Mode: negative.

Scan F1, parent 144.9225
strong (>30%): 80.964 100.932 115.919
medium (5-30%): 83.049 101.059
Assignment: Reads as inorganic or metal-containing ion. Estimated probability 0.80. RT 4.4 min. Collision energy 40.

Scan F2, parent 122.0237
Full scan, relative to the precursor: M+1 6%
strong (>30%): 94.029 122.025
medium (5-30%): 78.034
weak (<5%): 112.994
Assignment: Tentative composition C6H4NO2-. Estimated probability 0.62. RT 4.4 min. Collision energy 40.
Fragment ions: 122.025 = C6H4NO2- (precursor); 94.029 = C5H4NO- (loss of CO); 78.034 = C5H4N- (loss of CO2)

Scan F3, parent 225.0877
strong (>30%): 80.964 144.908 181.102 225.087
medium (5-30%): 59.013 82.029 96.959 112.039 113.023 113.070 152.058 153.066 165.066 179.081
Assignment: The ion is C10H13N2O4-. Much of the strong signal is not assigned to this ion. The spectrum may be mixed. RT 4.4 min. Collision energy 40.

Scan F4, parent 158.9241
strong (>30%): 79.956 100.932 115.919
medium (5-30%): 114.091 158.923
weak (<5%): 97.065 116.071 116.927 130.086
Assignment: Reads as inorganic or metal-containing ion. Estimated probability 0.80. The spectrum may be mixed. RT 4.4 min. Collision energy 40.

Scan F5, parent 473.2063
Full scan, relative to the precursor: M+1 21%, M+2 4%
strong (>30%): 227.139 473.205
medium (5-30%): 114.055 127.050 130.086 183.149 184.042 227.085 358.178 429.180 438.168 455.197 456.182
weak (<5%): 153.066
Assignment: Reads as magnesium adduct ion (MgC18H33N4O9-). Estimated probability 0.51. RT 4.4 min. Collision energy 40.

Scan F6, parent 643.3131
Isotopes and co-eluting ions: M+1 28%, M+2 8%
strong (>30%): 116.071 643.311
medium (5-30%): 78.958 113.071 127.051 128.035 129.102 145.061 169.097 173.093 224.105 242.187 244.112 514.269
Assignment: Tentative composition C28H47N6O9S-. Estimated probability 0.65. RT 4.4 min. Collision energy 40.
Chance of each structure for C28H48N6O9S [M-H]-: 20% CCC(C)C(NC(=O)C(CCSC)NC(=O)C1CCCN1C(=O)C(N)CCC(=O)O)C(=O)NCC(=O)NC(C(=O)O)C(C)C; 80% other
Fragment ions: 643.311 = C28H47N6O9S- (precursor); 173.093 = C7H13N2O3-; 169.097 = C8H13N2O2-; 145.061 = C5H9N2O3-; 129.102 = C6H13N2O-; 128.035 = C5H6NO3-; 127.051 = C5H7N2O2-; 116.071 = C5H10NO2-; 113.071 = C5H9N2O-

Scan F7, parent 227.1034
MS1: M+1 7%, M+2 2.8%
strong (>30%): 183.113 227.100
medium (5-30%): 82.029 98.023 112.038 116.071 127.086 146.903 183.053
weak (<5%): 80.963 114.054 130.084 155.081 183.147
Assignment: [M-H]- of C10H16N2O4; probably Pyroglutamylvaline, CC(C)C(NC(=O)C1CCC(=O)N1)C(=O)O or a near isomer. Likely class: Carboxylic acids and derivatives. Estimated probability 0.76. RT 4.4 min. Collision energy 40.
Chance of each structure for C10H16N2O4 [M-H]-: 76% Pyroglutamylvaline, CC(C)C(NC(=O)C1CCC(=O)N1)C(=O)O; 4% 2-[(5-oxopyrrolidine-2-carbonyl)amino]pentanoic acid, CCCC(NC(=O)C1CCC(=O)N1)C(=O)O; 20% other
Fragment ions: 227.100 = C10H15N2O4- (precursor); 183.113 = C9H15N2O2- (loss of CO2); 127.086 = C6H11N2O- (loss of C4H4O3); 116.071 = C5H10NO2- (loss of C5H5NO2); 114.054 = C5H8NO2- (loss of C5H7NO2); 112.038 = C5H6NO2- (loss of C5H9NO2); 98.023 = C4H4NO2- (loss of C6H11NO2); 82.029 = C4H4NO- (loss of C6H11NO3)

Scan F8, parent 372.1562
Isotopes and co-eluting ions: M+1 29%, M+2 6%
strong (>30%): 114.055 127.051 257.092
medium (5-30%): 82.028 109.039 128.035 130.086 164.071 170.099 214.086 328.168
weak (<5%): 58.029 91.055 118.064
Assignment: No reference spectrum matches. Ranked ion formulas (unconfirmed): C19H22N3O5-, score 0.73. If right, neutral C19H23N3O5, [M-H]-. If C19H22N3O5-: peaks explained: 257.092 C14H13N2O3-, 214.086 C13H12NO2-, 164.071 C9H10NO2-, 130.086 C6H12NO2-, 128.035 C5H6NO3-, 127.051 C5H7N2O2-, 118.064 C8H8N-, 114.055 C5H8NO2-, 109.039 C5H5N2O-, 91.055 C7H7-, 82.028 C4H4NO-, 58.029 C2H4NO-. RT 4.4 min. Collision energy 40.

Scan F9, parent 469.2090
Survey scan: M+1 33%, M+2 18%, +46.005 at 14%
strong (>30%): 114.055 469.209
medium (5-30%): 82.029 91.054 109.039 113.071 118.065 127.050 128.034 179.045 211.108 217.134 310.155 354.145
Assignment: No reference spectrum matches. Ranked ion formulas (unconfirmed): C24H29N4O6-, score 0.17. Small ions: 128.034 C5H6NO3-, 118.065 C8H8N-, 113.071 C5H9N2O-. RT 4.4 min. Collision energy 40.

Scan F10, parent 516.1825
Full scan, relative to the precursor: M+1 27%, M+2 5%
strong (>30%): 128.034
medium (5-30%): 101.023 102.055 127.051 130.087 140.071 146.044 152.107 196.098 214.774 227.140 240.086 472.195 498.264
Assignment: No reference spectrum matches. No confident formula. Small ions: 128.034 C5H6NO3-, 102.055 C4H8NO2-, 101.023 C4H5O3-. RT 4.4 min. Collision energy 40.

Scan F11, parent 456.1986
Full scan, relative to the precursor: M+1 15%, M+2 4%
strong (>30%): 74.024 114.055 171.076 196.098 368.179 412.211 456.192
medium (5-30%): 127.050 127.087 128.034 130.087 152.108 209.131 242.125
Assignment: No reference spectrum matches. No confident formula. Small ions: 130.087 C6H12NO2-, 128.034 C5H6NO3-, 114.055 C5H8NO2-, 74.024 C2H4NO2-. Commonly read as 74.024 (glycinate), though other structures fit. RT 4.4 min. Collision energy 40.

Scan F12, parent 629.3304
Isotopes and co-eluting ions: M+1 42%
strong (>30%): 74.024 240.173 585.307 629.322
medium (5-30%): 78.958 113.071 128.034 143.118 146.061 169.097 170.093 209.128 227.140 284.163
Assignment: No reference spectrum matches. Ranked ion formulas (unconfirmed): C29H50N4O9P-, score 0.08. Small ions: 113.071 C5H9N2O-, 74.024 C2H4NO2-. Commonly read as 74.024 (glycinate), though other structures fit. RT 4.4 min. Collision energy 40.

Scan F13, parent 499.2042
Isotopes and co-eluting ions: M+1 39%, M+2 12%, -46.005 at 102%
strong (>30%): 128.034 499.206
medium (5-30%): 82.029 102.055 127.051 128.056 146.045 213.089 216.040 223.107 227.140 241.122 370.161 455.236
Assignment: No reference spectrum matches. No confident formula. Small ions: 128.034 C5H6NO3-, 102.055 C4H8NO2-. RT 4.4 min. Collision energy 40.

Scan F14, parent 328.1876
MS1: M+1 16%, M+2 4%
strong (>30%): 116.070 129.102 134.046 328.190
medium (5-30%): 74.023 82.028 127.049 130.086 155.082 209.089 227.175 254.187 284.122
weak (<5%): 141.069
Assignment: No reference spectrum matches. No confident formula. Small ions: 116.070 C5H10NO2-, 74.023 C2H4NO2-. Commonly read as 74.023 (glycinate), though other structures fit. RT 4.4 min. Collision energy 40.

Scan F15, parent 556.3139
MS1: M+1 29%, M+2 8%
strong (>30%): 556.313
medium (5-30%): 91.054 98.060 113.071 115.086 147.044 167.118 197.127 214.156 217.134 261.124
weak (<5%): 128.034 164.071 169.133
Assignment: [M-H]- of C29H43N5O6; a weak lead is CC(C)C(N)C(=O)NC(C(=O)N1CCCC1C(=O)N1CCCC1C(=O)NC(Cc1ccccc1)C(=O)O)C(C)C or something close to it. Estimated probability 0.67. RT 4.4 min. Collision energy 40.
Chance of each structure for C29H43N5O6 [M-H]-: 67% CC(C)C(N)C(=O)NC(C(=O)N1CCCC1C(=O)N1CCCC1C(=O)NC(Cc1ccccc1)C(=O)O)C(C)C; 33% other
Fragment ions: 556.313 = C29H42N5O6- (precursor); 217.134 = C13H17N2O-; 197.127 = C10H17N2O2-; 169.133 = C9H17N2O-; 167.118 = C9H15N2O-; 164.071 = C9H10NO2-; 147.044 = C9H7O2-; 128.034 = C5H6NO3-; 115.086 = C5H11N2O-; 113.071 = C5H9N2O-; 98.060 = C5H8NO-; 91.054 = C7H7-

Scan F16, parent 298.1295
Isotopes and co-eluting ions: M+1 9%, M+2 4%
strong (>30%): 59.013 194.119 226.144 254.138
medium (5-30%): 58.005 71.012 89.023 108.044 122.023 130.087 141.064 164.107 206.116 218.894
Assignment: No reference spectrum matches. Ranked ion formulas (unconfirmed): C14H20NO6-, score 0.88. If right, neutral C14H21NO6, [M-H]-. If C14H20NO6-: fragments: 254.138 C13H20NO4-, 226.144 C12H20NO3-, 206.116 C12H16NO2-, 194.119 C11H16NO2-, 164.107 C10H14NO-, 130.087 C6H12NO2-, 122.023 C6H4NO2-, 108.044 C6H6NO-, 89.023 C3H5O3-, 71.012 C3H3O2-, 59.013 C2H3O2-. Mass differences fit CO2 to 254.138. RT 4.4 min. Collision energy 40.

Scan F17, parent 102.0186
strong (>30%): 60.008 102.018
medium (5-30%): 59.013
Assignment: Tentative composition C3H4NO3-. Estimated probability 0.83. RT 4.4 min. Collision energy 40.
Fragment ions: 102.018 = C3H4NO3- (precursor); 60.008 = CH2NO2- (loss of C2H2O); 59.013 = C2H3O2- (loss of HNCO)

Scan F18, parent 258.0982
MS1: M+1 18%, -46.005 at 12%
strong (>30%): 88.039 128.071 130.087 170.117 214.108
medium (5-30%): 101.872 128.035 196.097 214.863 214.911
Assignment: The ion is C11H16NO6-. Likely class: Carboxylic acids and derivatives. This scan alone may not settle the call. Estimated probability 0.97. RT 4.4 min. Collision energy 40.
Fragment ions: 214.108 = C10H16NO4- (loss of CO2); 196.097 = C10H14NO3- (loss of CH2O3); 170.117 = C9H16NO2- (loss of C2O4); 130.087 = C6H12NO2- (loss of C5H4O4); 128.071 = C6H10NO2- (loss of C5H6O4); 128.035 = C5H6NO3- (loss of C6H10O3); 88.039 = C3H6NO2- (loss of C8H10O4)

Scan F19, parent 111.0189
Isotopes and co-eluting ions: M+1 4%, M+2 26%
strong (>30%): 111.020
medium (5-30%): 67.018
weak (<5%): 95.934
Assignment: The ion is C4H3N2O2-. This scan alone may not settle the call. RT 4.4 min. Collision energy 40.

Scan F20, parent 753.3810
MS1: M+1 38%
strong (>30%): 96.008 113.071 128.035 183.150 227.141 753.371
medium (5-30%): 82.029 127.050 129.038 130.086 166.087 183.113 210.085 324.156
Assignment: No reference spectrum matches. No confident formula. Small ions: 128.035 C5H6NO3-, 113.071 C5H9N2O-, 96.008 C4H2NO2-. RT 4.4 min. Collision energy 40.

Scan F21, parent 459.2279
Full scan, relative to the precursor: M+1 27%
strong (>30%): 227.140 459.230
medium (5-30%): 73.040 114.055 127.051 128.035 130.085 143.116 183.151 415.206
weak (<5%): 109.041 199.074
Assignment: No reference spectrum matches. No confident formula. Small ions: 128.035 C5H6NO3-, 114.055 C5H8NO2-, 73.040 C2H5N2O-. RT 4.4 min. Collision energy 40.

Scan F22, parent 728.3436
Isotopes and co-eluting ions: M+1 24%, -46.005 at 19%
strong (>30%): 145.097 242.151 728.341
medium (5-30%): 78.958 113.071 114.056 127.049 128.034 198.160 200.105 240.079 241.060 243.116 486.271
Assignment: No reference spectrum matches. No confident formula. Small ions: 128.034 C5H6NO3-, 114.056 C5H8NO2-. RT 4.4 min. Collision energy 40.

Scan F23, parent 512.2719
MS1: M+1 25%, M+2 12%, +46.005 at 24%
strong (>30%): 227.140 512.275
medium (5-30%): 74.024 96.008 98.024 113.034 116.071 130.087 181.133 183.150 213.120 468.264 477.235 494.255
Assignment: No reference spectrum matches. Ranked ion formulas (unconfirmed): C23H38N5O8-, score 0.17. Mass differences fit H2O to 494.255. Small ions: 116.071 C5H10NO2-, 113.034 C4H5N2O2-, 98.024 C4H4NO2-, 96.008 C4H2NO2-, 74.024 C2H4NO2-. RT 4.4 min. Collision energy 40.

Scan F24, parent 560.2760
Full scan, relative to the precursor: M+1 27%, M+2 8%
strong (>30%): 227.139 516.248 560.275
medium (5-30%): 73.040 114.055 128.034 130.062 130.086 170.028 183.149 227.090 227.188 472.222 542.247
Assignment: Tentative composition C24H42N5O8S-. Estimated probability 0.73. RT 4.4 min. Collision energy 40.
Fragment ions: 560.275 = C24H42N5O8S- (precursor); 516.248 = C22H38N5O7S- (loss of C2H4O); 472.222 = C20H34N5O6S- (loss of C4H8O2); 227.139 = C11H19N2O3-; 183.149 = C10H19N2O-; 130.086 = C6H12NO2-; 130.062 = C4H8N3O2-; 128.034 = C5H6NO3-; 114.055 = C5H8NO2-; 73.040 = C2H5N2O-

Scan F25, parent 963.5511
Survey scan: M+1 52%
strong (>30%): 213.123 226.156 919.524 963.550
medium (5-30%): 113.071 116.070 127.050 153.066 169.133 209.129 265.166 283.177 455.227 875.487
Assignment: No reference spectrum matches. No confident formula. Small ions: 116.070 C5H10NO2-. RT 4.4 min. Collision energy 40.

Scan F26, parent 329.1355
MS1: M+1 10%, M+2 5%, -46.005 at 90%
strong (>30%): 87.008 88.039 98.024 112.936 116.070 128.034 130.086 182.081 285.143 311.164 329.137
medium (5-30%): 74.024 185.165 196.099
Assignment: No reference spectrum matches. No confident formula. Mass differences fit CO2 to 285.143. Small ions: 128.034 C5H6NO3-, 116.070 C5H10NO2-, 98.024 C4H4NO2-, 88.039 C3H6NO2-, 87.008 C3H3O3-, 74.024 C2H4NO2-. Commonly read as 74.024 (glycinate), though other structures fit. RT 4.4 min. Collision energy 40.

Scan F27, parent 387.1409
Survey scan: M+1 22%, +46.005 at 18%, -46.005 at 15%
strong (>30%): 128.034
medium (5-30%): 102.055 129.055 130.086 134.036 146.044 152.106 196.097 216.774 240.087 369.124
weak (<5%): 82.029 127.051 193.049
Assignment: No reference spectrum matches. Ranked ion formulas (unconfirmed): C16H23N2O9-, score 0.65. If C16H23N2O9-: fragment formulas: 369.124 C16H21N2O8-, 240.087 C11H14NO5-, 196.097 C10H14NO3-, 193.049 C10H9O4-, 152.106 C9H14NO-, 146.044 C5H8NO4-, 130.086 C6H12NO2-, 129.055 C6H9O3-, 128.034 C5H6NO3-, 127.051 C5H7N2O2-, 102.055 C4H8NO2-. RT 4.4 min. Collision energy 40.

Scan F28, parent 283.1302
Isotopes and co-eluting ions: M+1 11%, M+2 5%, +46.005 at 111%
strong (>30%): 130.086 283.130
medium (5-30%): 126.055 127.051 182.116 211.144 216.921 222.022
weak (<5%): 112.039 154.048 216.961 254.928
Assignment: Tentative composition C13H19N2O5-. Estimated probability 0.51. RT 4.4 min. Collision energy 40.
Fragment ions: 283.130 = C13H19N2O5- (precursor); 211.144 = C11H19N2O2- (loss of C2O3); 182.116 = C10H16NO2- (loss of C3H3NO3); 154.048 = C7H8NO3- (loss of C6H11NO2); 130.086 = C6H12NO2- (loss of C7H7NO3); 127.051 = C5H7N2O2- (loss of C8H12O3); 126.055 = C6H8NO2- (loss of C7H11NO3); 112.039 = C5H6NO2- (loss of C8H13NO3)

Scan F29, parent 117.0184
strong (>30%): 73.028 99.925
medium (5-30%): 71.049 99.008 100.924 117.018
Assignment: Tentatively Succinic acid, O=C(O)CCC(=O)O (C4H6O4, [M-H]-). The spectrum may be mixed. RT 4.4 min. Collision energy 40.
